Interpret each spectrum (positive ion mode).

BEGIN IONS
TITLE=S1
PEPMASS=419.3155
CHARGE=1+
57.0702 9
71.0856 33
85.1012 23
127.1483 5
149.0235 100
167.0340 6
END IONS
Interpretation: Tentative formulas, best first: C26H43O4+, score 0.88. Assuming C26H43O4+: fragment formulas: 167.0340 C8H7O4+, 149.0235 C8H5O3+, 127.1483 C9H19+, 85.1012 C6H13+, 71.0856 C5H11+, 57.0702 C4H9+. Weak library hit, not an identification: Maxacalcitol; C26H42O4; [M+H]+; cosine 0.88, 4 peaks. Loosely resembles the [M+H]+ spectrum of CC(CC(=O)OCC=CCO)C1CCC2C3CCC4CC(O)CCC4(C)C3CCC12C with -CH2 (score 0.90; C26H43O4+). Eluted at 33.3 min.

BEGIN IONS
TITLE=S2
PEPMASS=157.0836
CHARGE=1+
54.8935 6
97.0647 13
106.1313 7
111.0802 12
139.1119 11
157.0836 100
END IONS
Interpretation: Ion formula probably C6H14NaO3+. A better scan would help confirm this. Eluted at 32.4 min.

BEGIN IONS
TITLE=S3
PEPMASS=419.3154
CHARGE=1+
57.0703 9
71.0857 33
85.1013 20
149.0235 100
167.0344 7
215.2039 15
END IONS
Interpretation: Tentative formulas, best first: C26H43O4+, score 0.90. The first would be C26H42O4 as [M+H]+. Assuming C26H43O4+: peaks explained: 167.0344 C8H7O4+, 149.0235 C8H5O3+, 85.1013 C6H13+, 71.0857 C5H11+, 57.0703 C4H9+. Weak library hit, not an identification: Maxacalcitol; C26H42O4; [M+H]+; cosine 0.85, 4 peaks. Eluted at 33.0 min.

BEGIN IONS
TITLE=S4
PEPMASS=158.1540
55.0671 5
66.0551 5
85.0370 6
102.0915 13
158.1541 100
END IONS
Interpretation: C9H20NO+; most likely C9H19NO as [M+H]+. No structure assigned. Eluted at 33.7 min.

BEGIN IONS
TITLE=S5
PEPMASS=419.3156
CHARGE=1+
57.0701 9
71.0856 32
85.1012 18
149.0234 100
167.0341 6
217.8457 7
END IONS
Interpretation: Tentative formulas, best first: C26H43O4+, score 0.86. Assuming C26H43O4+: fragment formulas: 167.0341 C8H7O4+, 149.0234 C8H5O3+, 85.1012 C6H13+, 71.0856 C5H11+, 57.0701 C4H9+. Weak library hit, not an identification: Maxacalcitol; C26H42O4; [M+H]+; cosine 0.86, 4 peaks. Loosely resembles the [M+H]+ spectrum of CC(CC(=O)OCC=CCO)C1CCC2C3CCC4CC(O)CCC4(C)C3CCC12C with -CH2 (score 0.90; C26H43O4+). Eluted at 32.6 min.

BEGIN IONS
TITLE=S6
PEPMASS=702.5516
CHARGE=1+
55.0217 6
98.1022 6
126.0750 7
150.0636 7
150.0896 6
228.2326 21 C14H30NO+
266.2847 20 C18H36N+
284.2949 32 C18H38NO+
446.0375 7
477.9819 7
494.4935 100 C32H64NO2+
504.5992 7
512.5032 29 C32H66NO3+
END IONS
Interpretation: C39H76NO9+; most likely C39H75NO9 as [M+H]+. No structure assigned. Eluted at 33.5 min.

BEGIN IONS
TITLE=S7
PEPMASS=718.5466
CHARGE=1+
60.0447 6 C2H6NO+
217.8136 11
244.2269 12 C14H30NO2+
266.2844 24 C18H36N+
284.2948 24 C18H38NO+
492.4771 6 C32H62NO2+
510.4883 100 C32H64NO3+
528.4990 35 C32H66NO4+
END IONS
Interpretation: C39H76NO10+; most likely C39H75NO10 as [M+H]+. No structure assigned. Eluted at 32.0 min.
Possible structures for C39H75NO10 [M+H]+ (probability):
CCCCCCCCCCCCCCCC(O)C(COC1OC(C(=O)OC)C(O)C(O)C1O)NC(=O)C(O)CCCCCCCCCCCC, p=16%
other, p=84%

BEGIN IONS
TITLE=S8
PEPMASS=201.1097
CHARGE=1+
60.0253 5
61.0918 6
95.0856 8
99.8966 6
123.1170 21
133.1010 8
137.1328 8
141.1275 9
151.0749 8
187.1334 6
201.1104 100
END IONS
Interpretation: Ion formula probably C8H18NaO4+. A better scan would help confirm this. Eluted at 32.3 min.

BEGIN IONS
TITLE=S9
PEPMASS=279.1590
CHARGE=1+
113.9701 5
149.0234 100 C8H5O3+
219.0127 6
219.0231 11
261.1243 5
279.1571 12 precursor
END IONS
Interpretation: C16H23O4+; most likely C16H22O4 as [M+H]+. No structure assigned. Class: Benzene and substituted derivatives. Eluted at 32.0 min.
Possible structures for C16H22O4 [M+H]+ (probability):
Dibutyl phthalate, CCCCOC(=O)c1ccccc1C(=O)OCCCC, p=26%
Octyl hydrogen phthalate, CCCCCCCCOC(=O)c1ccccc1C(=O)O, p=5%
Diisobutyl phthalate, CC(C)COC(=O)c1ccccc1C(=O)OCC(C)C, p=4%
other, p=65%

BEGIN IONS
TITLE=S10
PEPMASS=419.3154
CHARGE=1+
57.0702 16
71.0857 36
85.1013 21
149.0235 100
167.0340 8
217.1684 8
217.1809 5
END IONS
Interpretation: Tentative formulas, best first: C26H43O4+, score 0.86. The first would be C26H42O4 as [M+H]+. Assuming C26H43O4+: fragments: 217.1809 C12H25O3+, 167.0340 C8H7O4+, 149.0235 C8H5O3+, 85.1013 C6H13+, 71.0857 C5H11+, 57.0702 C4H9+. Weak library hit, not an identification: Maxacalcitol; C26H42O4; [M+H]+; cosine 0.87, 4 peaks. Eluted at 34.0 min.

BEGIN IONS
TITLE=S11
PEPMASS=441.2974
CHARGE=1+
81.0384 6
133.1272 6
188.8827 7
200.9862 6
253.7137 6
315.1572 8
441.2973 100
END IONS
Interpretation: The ion is C26H42NaO4+. Another ion of the same compound would help confirm this. Eluted at 34.1 min.

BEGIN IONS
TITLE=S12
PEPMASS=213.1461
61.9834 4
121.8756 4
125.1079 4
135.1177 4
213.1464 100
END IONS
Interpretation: The ion is C10H22NaO3+. Another ion of the same compound would help confirm this. Eluted at 33.9 min.

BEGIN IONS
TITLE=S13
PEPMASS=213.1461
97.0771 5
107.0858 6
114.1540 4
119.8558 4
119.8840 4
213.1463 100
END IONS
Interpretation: The ion is C10H22NaO3+. Another ion of the same compound would help confirm this. Eluted at 32.5 min.

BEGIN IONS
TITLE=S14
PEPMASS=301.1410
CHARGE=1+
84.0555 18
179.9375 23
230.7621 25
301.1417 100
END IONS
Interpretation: The ion is C16H22NaO4+. Another ion of the same compound would help confirm this. Eluted at 32.5 min.

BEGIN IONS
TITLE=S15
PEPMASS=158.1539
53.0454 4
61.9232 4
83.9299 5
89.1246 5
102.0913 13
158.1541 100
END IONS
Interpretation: C9H20NO+; most likely C9H19NO as [M+H]+. No structure assigned. Eluted at 32.5 min.

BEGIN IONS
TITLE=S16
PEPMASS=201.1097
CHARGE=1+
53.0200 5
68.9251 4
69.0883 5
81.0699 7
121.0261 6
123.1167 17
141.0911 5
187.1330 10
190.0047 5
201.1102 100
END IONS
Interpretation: Ion formula probably C8H18NaO4+. This spectrum alone may not be enough to confirm it. Eluted at 33.0 min.

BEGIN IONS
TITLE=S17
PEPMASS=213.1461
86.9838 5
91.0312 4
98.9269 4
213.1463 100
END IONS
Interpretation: The ion is C10H22NaO3+. Another ion of the same compound would help confirm this. Eluted at 33.5 min.

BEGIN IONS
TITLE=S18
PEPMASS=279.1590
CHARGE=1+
149.0234 100 C8H5O3+
219.0113 8
219.0218 10
279.1565 14 precursor
END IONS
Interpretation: C16H23O4+; most likely C16H22O4 as [M+H]+. No structure assigned. Eluted at 33.1 min.
Possible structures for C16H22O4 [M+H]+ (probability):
Dibutyl phthalate, CCCCOC(=O)c1ccccc1C(=O)OCCCC, p=26%
Octyl hydrogen phthalate, CCCCCCCCOC(=O)c1ccccc1C(=O)O, p=6%
Diisobutyl phthalate, CC(C)COC(=O)c1ccccc1C(=O)OCC(C)C, p=5%
other, p=63%

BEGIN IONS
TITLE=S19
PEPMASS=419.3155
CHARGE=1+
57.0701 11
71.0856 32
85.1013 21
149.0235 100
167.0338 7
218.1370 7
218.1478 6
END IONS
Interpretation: Tentative formulas, best first: C26H43O4+, score 0.89. Assuming C26H43O4+: peaks explained: 167.0338 C8H7O4+, 149.0235 C8H5O3+, 85.1013 C6H13+, 71.0856 C5H11+, 57.0701 C4H9+. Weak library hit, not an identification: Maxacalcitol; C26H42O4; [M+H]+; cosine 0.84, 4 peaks. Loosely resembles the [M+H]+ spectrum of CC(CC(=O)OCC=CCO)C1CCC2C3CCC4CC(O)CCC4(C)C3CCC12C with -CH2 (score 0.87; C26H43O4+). Eluted at 33.7 min.

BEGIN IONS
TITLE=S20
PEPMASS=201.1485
81.0701 24 C6H9+
117.9977 23
123.0809 36 C8H11O+ (loss of C3H10O2)
123.1169 100 C9H15+ (loss of C2H6O3)
130.0360 24
151.0754 61
201.1474 50 precursor
END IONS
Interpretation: C11H21O3+; most likely C11H20O3 as [M+H]+. No structure assigned. Eluted at 34.0 min.

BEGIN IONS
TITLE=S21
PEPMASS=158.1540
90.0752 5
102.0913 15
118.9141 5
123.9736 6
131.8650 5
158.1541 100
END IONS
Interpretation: C9H20NO+; most likely C9H19NO as [M+H]+. No structure assigned. Eluted at 32.1 min.

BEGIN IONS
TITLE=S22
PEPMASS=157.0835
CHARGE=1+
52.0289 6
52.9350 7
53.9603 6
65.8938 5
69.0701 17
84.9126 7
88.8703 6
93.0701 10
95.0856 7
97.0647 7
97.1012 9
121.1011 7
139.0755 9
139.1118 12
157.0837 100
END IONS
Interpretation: Ion formula probably C6H14NaO3+. This spectrum alone may not be enough to confirm it. Eluted at 34.2 min.

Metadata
Source given for the study: environmental samples
Extract: PPL solid-phase extraction
Method: laboratory 24
Material: algae extract 15% in marine DOM
Study: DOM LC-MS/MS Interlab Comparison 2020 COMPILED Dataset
